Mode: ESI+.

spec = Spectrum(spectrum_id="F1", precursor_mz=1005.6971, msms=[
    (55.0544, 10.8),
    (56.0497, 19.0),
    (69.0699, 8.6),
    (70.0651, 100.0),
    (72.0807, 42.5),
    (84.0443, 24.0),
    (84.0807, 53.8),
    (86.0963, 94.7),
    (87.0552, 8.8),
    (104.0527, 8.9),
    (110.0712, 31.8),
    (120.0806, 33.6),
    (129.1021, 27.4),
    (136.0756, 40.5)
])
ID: By mass alone: 110.0712 C5H8N3+, 87.0552 C3H7N2O+, 86.0963 C5H12N+, 84.0807 C5H10N+, 84.0443 C4H6NO+, 72.0807 C4H10N+, 70.0651 C4H8N+, 69.0699 C5H9+, 56.0497 C3H6N+, 55.0544 C4H7+. Commonly read as 110.0712 (histidine immonium), 86.0963 (leucine or isoleucine immonium), 84.0807 (lysine or pipecolate immonium), though other structures fit. RT 332 s.

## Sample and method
Organism: Mus musculus
MS platform: Q Exactive
Material: liver
Extract: 70% methanol
Title: BAAT knockout mouse metabolome
Tags: Mouse, bile acid, BAAT
MassIVE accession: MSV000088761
